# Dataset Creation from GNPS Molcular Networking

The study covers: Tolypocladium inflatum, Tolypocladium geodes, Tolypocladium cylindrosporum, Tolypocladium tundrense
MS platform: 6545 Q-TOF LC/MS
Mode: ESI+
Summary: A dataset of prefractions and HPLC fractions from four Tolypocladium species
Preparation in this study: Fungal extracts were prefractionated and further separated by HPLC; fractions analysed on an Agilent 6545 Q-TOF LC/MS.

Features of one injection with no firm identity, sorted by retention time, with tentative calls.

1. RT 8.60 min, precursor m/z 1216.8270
mz:174.1589 int:3 [C8H20N3O+]
mz:220.1337 int:4 [C13H18NO2+]
mz:222.1460 int:5 [C9H16N7+]
mz:526.3558 int:3
mz:617.3868 int:4
mz:631.4017 int:4
mz:647.3965 int:5
mz:929.6116 int:3
mz:1048.6864 int:3
mz:1216.8247 int:100 [C62H110N11O13+ (precursor)]
Tentative composition C62H110N11O13+. Estimated probability 0.57.
Candidates, with the chance of each: cyclosporin A metabolite M1cAL, CCC1NC(=O)C(C2OC(CC=O)CC2C)N(C)C(=O)C(C(C)C)N(C)C(=O)C(CC(C)C)N(C)C(=O)C(CC(C)C)N(C)C(=O)C(C)NC(=O)C(C)NC(=O)C(CC(C)C)N(C)C(=O)C(C(C)C)NC(=O)C(CC(C)C)N(C)C(=O)CN(C)C1=O as [M+H]+ 9%; CCC(=O)CC(O)CC(C)CC(NC(=O)C1CC(C)CN1C(=O)C=CC(C)CC)C(=O)NC(C(=O)NC(C)(C)C(=O)NC(CC(C)C)C(=O)NC(CC(C)C)C(=O)NC(C)(C)C(=O)NC(C)(C)C(=O)NCCC(=O)NC(C)CCCON)C(O)C(C)C as [M+H-H2O]+ 4%; none of these 87%

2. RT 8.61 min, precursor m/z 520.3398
mz:69.0696 int:3
mz:86.0965 int:27 [C5H12N+]
mz:87.0987 int:4
mz:124.9998 int:15 [C2H6O4P+]
mz:184.0725 int:100 [C5H15NO4P+]
mz:185.0769 int:9
mz:250.1587 int:4 [C18H20N+]
Probably LPC 18:2, C26H50NO7P, as [M+H]+. Estimated probability 0.80.

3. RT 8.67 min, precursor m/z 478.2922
mz:55.0546 int:53 [C4H7+]
mz:69.0699 int:54 [C5H9+]
mz:81.0702 int:100 [C6H9+]
mz:83.0860 int:54 [C6H11+]
mz:86.0606 int:38 [C4H8NO+]
mz:95.0838 int:68
mz:98.0596 int:36 [C5H8NO+]
mz:109.1003 int:47 [C8H13+]
mz:123.1146 int:36
mz:185.0979 int:39
A weak lead: LPE 18:2, C23H44NO7P, [M+H]+. This scan alone may not settle the call. Estimated probability 0.69.

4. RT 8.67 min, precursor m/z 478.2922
mz:55.0540 int:89 [C4H7+]
mz:67.0543 int:83 [C5H7+]
mz:73.0662 int:41
mz:79.0543 int:77 [C6H7+]
mz:82.0719 int:29
mz:98.9841 int:100 [H4O4P+]
mz:107.0866 int:25
mz:115.0880 int:23
mz:119.0508 int:28
mz:127.0294 int:28
A weak lead: LPE 18:2, C23H44NO7P, [M+H]+. This scan alone may not settle the call. Estimated probability 0.69.

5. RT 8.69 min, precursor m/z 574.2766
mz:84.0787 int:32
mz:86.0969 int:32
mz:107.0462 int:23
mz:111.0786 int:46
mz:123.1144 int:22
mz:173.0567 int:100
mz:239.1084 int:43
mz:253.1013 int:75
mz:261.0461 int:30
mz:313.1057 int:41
Low-mass fragments fit 86.0969 C5H12N+. Possible markers: 86.0969 (leucine or isoleucine immonium). No formula scored well. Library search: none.

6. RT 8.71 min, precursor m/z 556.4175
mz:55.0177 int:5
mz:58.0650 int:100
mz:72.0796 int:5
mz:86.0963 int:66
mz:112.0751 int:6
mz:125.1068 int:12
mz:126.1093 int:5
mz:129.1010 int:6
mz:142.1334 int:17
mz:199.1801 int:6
Low-mass fragments fit 142.1334 C7H16N3+, 125.1068 C7H13N2+, 86.0963 C5H12N+, 58.0650 C3H8N+, 55.0177 C3H3O+. Possible markers: 86.0963 (leucine or isoleucine immonium). No formula scored well. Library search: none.

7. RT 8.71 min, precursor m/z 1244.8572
mz:222.1454 int:5
mz:613.3926 int:4
mz:744.4713 int:2
mz:924.5969 int:1
mz:942.6218 int:1
mz:1031.6661 int:1 [C54H91N6O13+]
mz:1155.7672 int:7
mz:1156.7750 int:3 [C59H102N11O12+]
mz:1160.9298 int:1
mz:1244.8546 int:100 [C64H114N11O13+ (precursor)]
Tentative composition C64H114N11O13+. This scan alone may not settle the call. Estimated probability 0.90.

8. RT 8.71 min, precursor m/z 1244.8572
mz:222.1481 int:27 [C13H20NO2+]
mz:613.3948 int:27
mz:631.4072 int:26
mz:942.6194 int:15
mz:943.6246 int:11
mz:1027.6792 int:18
mz:1155.7725 int:94 [C60H103N10O12+]
mz:1156.7729 int:96 [C59H102N11O12+]
mz:1157.7766 int:31
mz:1244.8558 int:100 [C64H114N11O13+ (precursor)]
Tentative composition C64H114N11O13+. Likely class: Peptidomimetics. Estimated probability 0.81.
Candidates, with the chance of each: CC=CCC(C)C(OC(C)=O)C1C(=O)NC(CC)C(=O)N(C)CC(=O)N(C)C(CC(C)C)C(=O)NC(C(C)C)C(=O)N(C)C(CC(C)C)C(=O)NC(C)C(=O)NC(C)C(=O)N(C)C(CC(C)C)C(=O)N(C)C(CC(C)C)C(=O)N(C)C(C(C)C)C(=O)N1C as [M+H]+ 38%; oxeclosporin, CC=CCC(C)C(O)C1C(=O)NC(CC)C(=O)N(C)CC(=O)N(C)C(CC(C)C)C(=O)NC(C(C)C)C(=O)N(C)C(CC(C)C)C(=O)NC(C)C(=O)NC(COCCO)C(=O)N(C)C(CC(C)C)C(=O)N(C)C(CC(C)C)C(=O)N(C)C(C(C)C)C(=O)N1C as [M+H-H2O]+ 12%; CC=CCC(C)C(O)C1C(=O)NC(CC)C(=O)N(C)CC(=O)N(C)C(CC(C)C)C(=O)NC(C(C)C)C(=O)N(C)C(CC(C)C)C(=O)NC(C)C(=O)N2CC(O)CC2C(=O)N(C)C(CC(C)C)C(=O)N(C)C(CC(C)C)C(=O)N(C)C(C(C)C)C(=O)N1C as [M+H]+ 8%; C=C1C(=O)N(C)C(CC(C)(C)OC)C(=O)NC(C(C)C)C(=O)N(C)C(CC(C)C)C(=O)NC(C)C(=O)NC(C)C(=O)N(C)C(CC(C)C)C(=O)N(C)C(CC(C)C)C(=O)N(C)C(C(C)C)C(=O)N(C)C(C(O)C(C)CC=CC)C(=O)NC(CC)C(=O)N1C as [M+H]+ 5%; CC=CCC(C)C(O)C1C(=O)NC(CC)C(=O)N(C)CC(=O)N(C)C(CC(C)C)C(=O)NC(C(C)C)C(=O)N(C)C(CC(C)C)C(=O)NC(C)C(=O)N2CCC(O)C2C(=O)N(C)C(CC(C)C)C(=O)N(C)C(CC(C)C)C(=O)N(C)C(C(C)C)C(=O)N1C as [M+H]+ 3%; none of these 34%

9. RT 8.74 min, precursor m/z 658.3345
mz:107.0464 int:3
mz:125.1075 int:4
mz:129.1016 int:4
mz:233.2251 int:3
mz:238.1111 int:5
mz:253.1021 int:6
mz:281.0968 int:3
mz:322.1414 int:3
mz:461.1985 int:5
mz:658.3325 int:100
Low-mass fragments fit 125.1075 C7H13N2+. No formula scored well. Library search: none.

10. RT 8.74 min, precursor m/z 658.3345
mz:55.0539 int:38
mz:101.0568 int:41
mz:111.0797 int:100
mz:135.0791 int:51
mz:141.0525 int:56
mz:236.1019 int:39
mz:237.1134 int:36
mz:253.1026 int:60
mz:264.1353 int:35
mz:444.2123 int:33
Low-mass fragments fit 55.0539 C4H7+. No formula scored well. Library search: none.

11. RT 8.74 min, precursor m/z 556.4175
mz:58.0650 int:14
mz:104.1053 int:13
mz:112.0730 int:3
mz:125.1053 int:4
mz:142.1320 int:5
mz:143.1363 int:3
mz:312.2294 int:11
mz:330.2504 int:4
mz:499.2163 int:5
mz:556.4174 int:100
Low-mass fragments fit 58.0650 C3H8N+. No formula scored well. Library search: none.

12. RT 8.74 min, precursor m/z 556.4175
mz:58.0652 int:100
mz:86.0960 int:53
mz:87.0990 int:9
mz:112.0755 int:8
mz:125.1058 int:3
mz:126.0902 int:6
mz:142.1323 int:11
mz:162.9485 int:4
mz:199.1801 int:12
Low-mass fragments fit 86.0960 C5H12N+, 58.0652 C3H8N+. Possible markers: 86.0960 (leucine or isoleucine immonium). No formula scored well. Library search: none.

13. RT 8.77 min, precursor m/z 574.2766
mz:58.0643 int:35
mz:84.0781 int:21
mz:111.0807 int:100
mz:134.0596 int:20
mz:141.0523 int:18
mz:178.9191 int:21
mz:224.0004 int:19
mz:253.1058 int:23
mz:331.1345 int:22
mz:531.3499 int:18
Low-mass fragments fit 111.0807 C7H11O+, 58.0643 C3H8N+. No formula scored well. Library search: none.

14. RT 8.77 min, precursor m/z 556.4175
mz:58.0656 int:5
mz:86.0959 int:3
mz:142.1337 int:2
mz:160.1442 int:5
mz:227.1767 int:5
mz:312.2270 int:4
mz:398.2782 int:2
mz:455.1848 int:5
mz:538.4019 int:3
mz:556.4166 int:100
Low-mass fragments fit 160.1442 C7H18N3O+, 86.0959 C5H12N+, 58.0656 C3H8N+. Possible markers: 86.0959 (leucine or isoleucine immonium). No formula scored well. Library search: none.

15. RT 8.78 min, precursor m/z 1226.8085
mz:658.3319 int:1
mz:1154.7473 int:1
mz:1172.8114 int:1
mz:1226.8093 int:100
Likely formula C61H109N11O13 ([M+Na]+, ion C61H109N11NaO13+). Likely class: Peptidomimetics. Estimated probability 0.70.
Candidates for C61H109N11O13 [M+Na]+, with the chance of each: Leucinostatin B, CCC(=O)CC(O)CC(C)CC(NC(=O)C1CC(C)CN1C(=O)C=CC(C)CC)C(=O)NC(C(=O)NC(C)(C)C(=O)NC(CC(C)C)C(=O)NC(CC(C)C)C(=O)NC(C)(C)C(=O)NC(C)(C)C(=O)NCCC(=O)NC(C)CNC)C(O)C(C)C 30%; CC=CCC(C)C(O)C1C(=O)NC(CC)C(=O)N(C)CC(=O)N(C)C(CC(C)C)C(=O)NC(C(C)O)C(=O)N(C)C(CC(C)C)C(=O)NC(C)C(=O)NC(C)C(=O)N(C)C(CC(C)C)C(=O)N(C)C(CC(C)C)C(=O)N(C)C(C(C)C)C(=O)N1C 9%; CC=CCC(C)C(O)C1C(=O)NC(C)C(=O)N(C)CC(=O)N(C)C(CC(C)CO)C(=O)NC(C(C)C)C(=O)N(C)C(CC(C)C)C(=O)NC(C)C(=O)NC(C)C(=O)N(C)C(CC(C)C)C(=O)N(C)C(CC(C)C)C(=O)N(C)C(C(C)C)C(=O)N1C 5%; CC=CCC(C)C(O)C1C(=O)NC(CC)C(=O)N(C)CC(=O)N(C)C(CC(C)C)C(=O)NC(C(C)C)C(=O)N(C)C(CC(C)C)C(=O)NC(C)C(=O)NC(C)C(=O)N(C)C(CC(C)C)C(=O)N(C)C(CC(C)C)C(=O)N(C)C(C(C)O)C(=O)N1C 4%; CC=CCC(C)C(O)C1C(=O)NC(C(C)O)C(=O)N(C)CC(=O)N(C)C(CC(C)C)C(=O)NC(C(C)C)C(=O)N(C)C(CC(C)C)C(=O)NC(C)C(=O)NC(C)C(=O)N(C)C(CC(C)C)C(=O)N(C)C(CC(C)C)C(=O)NC(C(C)C)C(=O)N1C 3%; none of these 49%

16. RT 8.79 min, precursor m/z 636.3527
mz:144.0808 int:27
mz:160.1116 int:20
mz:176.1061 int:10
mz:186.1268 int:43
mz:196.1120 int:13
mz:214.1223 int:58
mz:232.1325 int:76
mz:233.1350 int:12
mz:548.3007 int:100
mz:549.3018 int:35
Low-mass fragments fit 160.1116 C11H14N+, 144.0808 C10H10N+. No formula scored well. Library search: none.

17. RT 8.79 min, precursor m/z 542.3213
mz:81.0695 int:8 [C6H9+]
mz:86.0967 int:22 [C5H12N+]
mz:104.1067 int:100 [C5H14NO+]
mz:105.1092 int:9
mz:111.0785 int:5 [C5H12NaO+]
mz:146.9808 int:36 [C2H5NaO4P+]
mz:337.2742 int:9 [C21H37O3+]
mz:338.2755 int:7
mz:483.2500 int:15 [C23H41NaO7P+]
mz:484.2537 int:5
Likely formula C26H50NO7P ([M+Na]+, ion C26H50NNaO7P+). Likely class: Glycerophospholipids. Estimated probability 0.93.

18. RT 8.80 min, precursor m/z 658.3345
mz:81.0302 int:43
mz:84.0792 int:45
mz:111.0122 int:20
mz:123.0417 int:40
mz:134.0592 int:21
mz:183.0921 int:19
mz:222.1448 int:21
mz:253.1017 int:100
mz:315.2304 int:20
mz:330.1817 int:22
No formula scored well. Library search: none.

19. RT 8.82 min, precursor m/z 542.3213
mz:86.0966 int:21 [C5H12N+]
mz:104.1065 int:100 [C5H14NO+]
mz:105.1100 int:8
mz:146.9800 int:7
mz:194.1556 int:10
mz:222.1501 int:8
mz:457.2271 int:4
mz:483.2468 int:67 [C23H41NaO7P+]
mz:484.2484 int:26
mz:542.3206 int:61 [C26H50NNaO7P+ (precursor)]
Likely formula C26H50NO7P ([M+Na]+, ion C26H50NNaO7P+). Likely class: Glycerophospholipids. Estimated probability 0.95.

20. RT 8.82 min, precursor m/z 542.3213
mz:57.0325 int:9 [C3H5O+]
mz:84.0827 int:6
mz:86.0961 int:32 [C5H12N+]
mz:95.0858 int:11 [C7H11+]
mz:104.1064 int:100 [C5H14NO+]
mz:105.1088 int:11
mz:146.9809 int:25 [C2H5NaO4P+]
mz:263.2370 int:7 [C18H31O+]
mz:337.2739 int:7 [C21H37O3+]
mz:483.2478 int:19 [C23H41NaO7P+]
Likely formula C26H50NO7P ([M+Na]+, ion C26H50NNaO7P+). Estimated probability 0.92.

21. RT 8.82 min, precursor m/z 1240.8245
mz:479.3306 int:1
mz:604.2900 int:2
mz:612.3713 int:1
mz:947.6227 int:1
mz:1096.7107 int:2
mz:1098.6608 int:1 [C53H91N10NaO13+•]
mz:1099.4913 int:1
mz:1168.7661 int:3
mz:1169.7753 int:2
mz:1240.8225 int:100 [C62H111N11NaO13+ (precursor)]
Likely formula C62H111N11O13 ([M+Na]+, ion C62H111N11NaO13+). Estimated probability 0.79.
Candidates for C62H111N11O13 [M+Na]+, with the chance of each: Leucinostatin A, CCC(=O)CC(O)CC(C)CC(NC(=O)C1CC(C)CN1C(=O)C=CC(C)CC)C(=O)NC(C(=O)NC(C)(C)C(=O)NC(CC(C)C)C(=O)NC(CC(C)C)C(=O)NC(C)(C)C(=O)NC(C)(C)C(=O)NCCC(=O)NC(C)CN(C)C)C(O)C(C)C 17%; Cyclosporin C, CC=CCC(C)C(O)C1C(=O)NC(C(C)O)C(=O)N(C)CC(=O)N(C)C(CC(C)C)C(=O)NC(C(C)C)C(=O)N(C)C(CC(C)C)C(=O)NC(C)C(=O)NC(C)C(=O)N(C)C(CC(C)C)C(=O)N(C)C(CC(C)C)C(=O)N(C)C(C(C)C)C(=O)N1C 10%; [8'-Hydroxy-MeBmt]1-CsA, CCC1NC(=O)C(C(O)C(C)CC=CCO)N(C)C(=O)C(C(C)C)N(C)C(=O)C(CC(C)C)N(C)C(=O)C(CC(C)C)N(C)C(=O)C(C)NC(=O)C(C)NC(=O)C(CC(C)C)N(C)C(=O)C(C(C)C)NC(=O)C(CC(C)C)N(C)C(=O)CN(C)C1=O 7%; CC=CCC(C)C(O)C1C(=O)NC(CC)C(=O)N(C)CC(=O)N(C)C(CC(C)C)C(=O)NC(C)(C(C)O)C(=O)N(C)C(CC(C)C)C(=O)NC(C)C(=O)NC(C)C(=O)N(C)C(CC(C)C)C(=O)N(C)C(CC(C)C)C(=O)N(C)C(C(C)C)C(=O)N1C 5%; CC=CCC(C)C(O)C1C(=O)NC(C(C)O)C(=O)N(C)CC(=O)N(C)C(CC(C)C)C(=O)NC(CC(C)C)C(=O)N(C)C(CC(C)C)C(=O)NC(C)C(=O)NC(C)C(=O)N(C)C(CC(C)C)C(=O)NC(CC(C)C)C(=O)N(C)C(C(C)C)C(=O)N1C 4%; none of these 57%

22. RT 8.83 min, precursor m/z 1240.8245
mz:104.1074 int:2 [C5H14NO+]
mz:184.0727 int:3 [C10H11NNaO+]
mz:249.1719 int:2
mz:1068.6511 int:3 [C54H91N7NaO13+]
mz:1096.7097 int:3
mz:1168.7659 int:21
mz:1169.7625 int:14
mz:1170.7640 int:5
mz:1171.7526 int:2
mz:1240.8225 int:100 [C62H111N11NaO13+ (precursor)]
Likely Leucinostatin A, CCC(=O)CC(O)CC(C)CC(NC(=O)C1CC(C)CN1C(=O)C=CC(C)CC)C(=O)NC(C(=O)NC(C)(C)C(=O)NC(CC(C)C)C(=O)NC(CC(C)C)C(=O)NC(C)(C)C(=O)NC(C)(C)C(=O)NCCC(=O)NC(C)CN(C)C)C(O)C(C)C or a close isomer (C62H111N11O13, [M+Na]+). Likely class: Peptidomimetics. Estimated probability 0.75.
Candidates for C62H111N11O13 [M+Na]+, with the chance of each: Leucinostatin A, CCC(=O)CC(O)CC(C)CC(NC(=O)C1CC(C)CN1C(=O)C=CC(C)CC)C(=O)NC(C(=O)NC(C)(C)C(=O)NC(CC(C)C)C(=O)NC(CC(C)C)C(=O)NC(C)(C)C(=O)NC(C)(C)C(=O)NCCC(=O)NC(C)CN(C)C)C(O)C(C)C 75%; CCC(=O)CC(CC(C)CC(NC(=O)C1CC(C)CN1C(=O)C=CC(C)CC)C(=O)NC(C(=O)NC(C)(C)C(=O)NC(CC(C)C)C(=O)NC(CC(C)C)C(=O)NC(C)(C)C(=O)NC(C)(C)C(=O)NCCC(=O)NC(C)CNC)C(O)C(C)C)OC 9%; none of these 16%

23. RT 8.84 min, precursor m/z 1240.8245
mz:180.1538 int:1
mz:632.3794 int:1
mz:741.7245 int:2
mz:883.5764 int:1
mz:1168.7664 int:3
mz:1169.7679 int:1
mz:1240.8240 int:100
Likely formula C62H111N11O13 ([M+Na]+, ion C62H111N11NaO13+). Likely class: Peptidomimetics. Estimated probability 0.75.
Candidates for C62H111N11O13 [M+Na]+, with the chance of each: Leucinostatin A, CCC(=O)CC(O)CC(C)CC(NC(=O)C1CC(C)CN1C(=O)C=CC(C)CC)C(=O)NC(C(=O)NC(C)(C)C(=O)NC(CC(C)C)C(=O)NC(CC(C)C)C(=O)NC(C)(C)C(=O)NC(C)(C)C(=O)NCCC(=O)NC(C)CN(C)C)C(O)C(C)C 22%; Cyclosporin C, CC=CCC(C)C(O)C1C(=O)NC(C(C)O)C(=O)N(C)CC(=O)N(C)C(CC(C)C)C(=O)NC(C(C)C)C(=O)N(C)C(CC(C)C)C(=O)NC(C)C(=O)NC(C)C(=O)N(C)C(CC(C)C)C(=O)N(C)C(CC(C)C)C(=O)N(C)C(C(C)C)C(=O)N1C 10%; [8'-Hydroxy-MeBmt]1-CsA, CCC1NC(=O)C(C(O)C(C)CC=CCO)N(C)C(=O)C(C(C)C)N(C)C(=O)C(CC(C)C)N(C)C(=O)C(CC(C)C)N(C)C(=O)C(C)NC(=O)C(C)NC(=O)C(CC(C)C)N(C)C(=O)C(C(C)C)NC(=O)C(CC(C)C)N(C)C(=O)CN(C)C1=O 8%; CC=CCC(C)C(O)C1C(=O)NC(CC)C(=O)N(C)CC(=O)N(C)C(CC(C)C)C(=O)NC(C)(C(C)O)C(=O)N(C)C(CC(C)C)C(=O)NC(C)C(=O)NC(C)C(=O)N(C)C(CC(C)C)C(=O)N(C)C(CC(C)C)C(=O)N(C)C(C(C)C)C(=O)N1C 5%; CC=CCC(C)C(O)C1C(=O)NC(CCO)C(=O)N(C)CC(=O)N(C)C(CC(C)C)C(=O)NC(C(C)C)C(=O)N(C)C(CC(C)C)C(=O)NC(C)C(=O)NC(C)C(=O)N(C)C(CC(C)C)C(=O)N(C)C(CC(C)C)C(=O)N(C)C(C(C)C)C(=O)N1C 4%; none of these 51%

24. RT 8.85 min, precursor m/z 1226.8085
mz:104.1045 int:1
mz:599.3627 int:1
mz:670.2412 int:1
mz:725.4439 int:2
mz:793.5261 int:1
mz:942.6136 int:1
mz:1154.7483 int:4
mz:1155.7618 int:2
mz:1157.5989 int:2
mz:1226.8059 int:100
Tentative composition C61H109N11NaO13+. Estimated probability 0.73.
Candidates for C61H109N11O13 [M+Na]+, with the chance of each: Leucinostatin B, CCC(=O)CC(O)CC(C)CC(NC(=O)C1CC(C)CN1C(=O)C=CC(C)CC)C(=O)NC(C(=O)NC(C)(C)C(=O)NC(CC(C)C)C(=O)NC(CC(C)C)C(=O)NC(C)(C)C(=O)NC(C)(C)C(=O)NCCC(=O)NC(C)CNC)C(O)C(C)C 43%; CC=CCC(C)C(O)C1C(=O)NC(CC)C(=O)N(C)CC(=O)N(C)C(CC(C)C)C(=O)NC(C(C)O)C(=O)N(C)C(CC(C)C)C(=O)NC(C)C(=O)NC(C)C(=O)N(C)C(CC(C)C)C(=O)N(C)C(CC(C)C)C(=O)N(C)C(C(C)C)C(=O)N1C 8%; CC=CCC(C)C(O)C1C(=O)NC(C)C(=O)N(C)CC(=O)N(C)C(CC(C)CO)C(=O)NC(C(C)C)C(=O)N(C)C(CC(C)C)C(=O)NC(C)C(=O)NC(C)C(=O)N(C)C(CC(C)C)C(=O)N(C)C(CC(C)C)C(=O)N(C)C(C(C)C)C(=O)N1C 4%; none of these 45%

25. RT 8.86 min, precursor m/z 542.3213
mz:86.0935 int:23
mz:104.1069 int:100 [C5H14NO+]
mz:194.1516 int:24 [C10H21NNaO+]
mz:207.9973 int:18 [C3H8NNaO6P+]
mz:222.1467 int:33 [C11H21NNaO2+]
mz:325.2125 int:17 [C15H34O5P+]
mz:398.2153 int:14
mz:483.2508 int:73
mz:484.2492 int:31
mz:542.3214 int:58 [C26H50NNaO7P+ (precursor)]
Tentative composition C26H50NNaO7P+. Estimated probability 0.81.

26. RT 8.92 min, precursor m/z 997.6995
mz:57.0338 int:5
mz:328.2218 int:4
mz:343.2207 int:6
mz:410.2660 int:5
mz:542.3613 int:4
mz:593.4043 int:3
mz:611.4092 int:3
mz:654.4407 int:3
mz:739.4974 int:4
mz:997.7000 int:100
Low-mass fragments fit 57.0338 C3H5O+. No formula scored well. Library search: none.

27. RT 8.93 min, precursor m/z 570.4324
mz:58.0652 int:100 [C3H8N+]
mz:86.0962 int:23 [C5H12N+]
mz:112.0750 int:6 [C6H10NO+]
mz:157.1329 int:6 [C8H17N2O+]
mz:174.1597 int:12 [C8H20N3O+]
mz:199.1800 int:13 [C11H23N2O+]
mz:227.1751 int:20 [C12H23N2O2+]
mz:259.2117 int:6 [C12H27N4O2+]
mz:312.2280 int:26 [C16H30N3O3+]
mz:570.4316 int:6 [C28H56N7O5+ (precursor)]
Tentative composition C28H56N7O5+. Estimated probability 0.58.

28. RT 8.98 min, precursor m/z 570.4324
mz:58.0651 int:100 [C3H8N+]
mz:59.0686 int:6
mz:86.0962 int:22 [C5H12N+]
mz:112.0753 int:12 [C6H10NO+]
mz:129.1015 int:5 [C6H13N2O+]
mz:174.1592 int:10 [C8H20N3O+]
mz:199.1808 int:15 [C11H23N2O+]
mz:227.1742 int:19 [C12H23N2O2+]
mz:259.2122 int:5 [C12H27N4O2+]
mz:312.2269 int:21 [C16H30N3O3+]
Tentative composition C28H56N7O5+. Estimated probability 0.58.

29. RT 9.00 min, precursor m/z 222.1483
mz:55.0182 int:100 [C3H3O+]
mz:55.0540 int:96 [C4H7+]
mz:69.0342 int:38 [C4H5O+]
mz:69.0578 int:4
mz:70.0639 int:16
mz:84.0799 int:39 [C5H10N+]
mz:91.0556 int:4
mz:111.0785 int:11
mz:118.9209 int:22
Tentative composition C13H20NO2+. Estimated probability 0.69.

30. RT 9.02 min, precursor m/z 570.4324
mz:58.0651 int:100 [C3H8N+]
mz:86.0962 int:12 [C5H12N+]
mz:112.0745 int:8
mz:129.1012 int:7 [C6H13N2O+]
mz:157.1326 int:5 [C8H17N2O+]
mz:174.1590 int:19 [C8H20N3O+]
mz:199.1797 int:16 [C11H23N2O+]
mz:200.1827 int:4
mz:227.1745 int:20 [C12H23N2O2+]
mz:312.2265 int:29
Tentative composition C28H56N7O5+. Estimated probability 0.58.

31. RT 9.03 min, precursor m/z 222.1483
mz:55.0178 int:100 [C3H3O+]
mz:55.0540 int:18 [C4H7+]
mz:56.0228 int:20
mz:69.0334 int:55 [C4H5O+]
mz:71.0357 int:5
mz:83.0864 int:8 [C6H11+]
mz:84.0816 int:57 [C5H10N+]
mz:111.0779 int:3
Tentative composition C13H20NO2+. Estimated probability 0.69.

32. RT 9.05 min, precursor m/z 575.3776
mz:83.0594 int:30 [C4H7N2+]
mz:111.0803 int:27 [C7H11O+]
mz:136.0344 int:27
mz:151.0471 int:94 [C5H8N2NaO2+]
mz:363.2693 int:27 [C26H35O+]
mz:373.2794 int:28
mz:428.3239 int:29
mz:447.3195 int:100
mz:448.3188 int:61
mz:530.3527 int:29 [C28H49N3NaO5+]
Likely formula C29H52N4O6 ([M+Na]+, ion C29H52N4NaO6+). This scan alone may not settle the call. Estimated probability 0.93.

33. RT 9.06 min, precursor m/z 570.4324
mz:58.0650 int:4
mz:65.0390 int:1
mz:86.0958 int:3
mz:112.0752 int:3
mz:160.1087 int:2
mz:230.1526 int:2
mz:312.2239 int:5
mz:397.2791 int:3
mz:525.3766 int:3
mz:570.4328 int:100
Precursor loses C2H7N to 525.3766. Low-mass fragments fit 86.0958 C5H12N+, 65.0390 C5H5+, 58.0650 C3H8N+. Possible markers: 86.0958 (leucine or isoleucine immonium). No formula scored well. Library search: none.

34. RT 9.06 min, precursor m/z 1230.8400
mz:116.1077 int:1 [C6H14NO+]
mz:222.1455 int:1
mz:374.2720 int:1
mz:417.2710 int:1
mz:500.3508 int:1
mz:613.3936 int:1
mz:631.4019 int:3
mz:745.4883 int:1
mz:858.5819 int:1
mz:1230.8428 int:100 [C63H112N11O13+ (precursor)]
Tentative composition C63H112N11O13+. Estimated probability 0.52.
Candidates for C63H111N11O13 [M+H]+, with the chance of each: C=C1C(=O)N(C)C(CC(C)(C)O)C(=O)NC(C(C)C)C(=O)N(C)C(CC(C)C)C(=O)NC(C)C(=O)NC(C)C(=O)N(C)C(CC(C)C)C(=O)N(C)C(CC(C)C)C(=O)N(C)C(C(C)C)C(=O)N(C)C(C(O)C(C)CC=CC)C(=O)NC(CC)C(=O)N1C 16%; C=CCOC(C)C1C(=O)NC(C(C)C)C(=O)N(C)C(CC(C)C)C(=O)NC(C)C(=O)NC(C)C(=O)N(C)C(CC(C)C)C(=O)N(C)C(CC(C)C)C(=O)N(C)C(C(C)C)C(=O)N(C)C(C(O)C(C)CC=CC)C(=O)NC(CC)C(=O)N(C)CC(=O)N1C 7%; CC=CCC(C)C(O)C1C(=O)NC(CC)C(=O)N(C)C(C)C(=O)N(C)C(C(C)COC)C(=O)NC(C(C)C)C(=O)N(C)C(CCC(C)C)C(=O)NC(C)C(=O)N2C(C)C(=O)N2C(CC(C)C)C(=O)N(C)C(CC(C)C)C(=O)N(C)C(C(C)C)C(=O)N1C 7%; CCC1NC(=O)C(C(O)C(C)CC=CC(C)=O)N(C)C(=O)C(C(C)C)N(C)C(=O)C(CC(C)C)N(C)C(=O)C(CC(C)C)N(C)C(=O)C(C)NC(=O)C(C)NC(=O)C(CC(C)C)N(C)C(=O)C(C(C)C)NC(=O)C(CC(C)C)N(C)C(=O)CN(C)C1=O 5%; C=CC=CCC(C)C(O)C1C(=O)NC(CC)C(=O)N(C)CC(=O)N(C)C(CC(C)(C)O)C(=O)NC(C(C)C)C(=O)N(C)C(CC(C)C)C(=O)NC(C)C(=O)NC(C)C(=O)N(C)C(CC(C)C)C(=O)N(C)C(CC(C)C)C(=O)N(C)C(C(C)C)C(=O)N1C 5%; none of these 60%
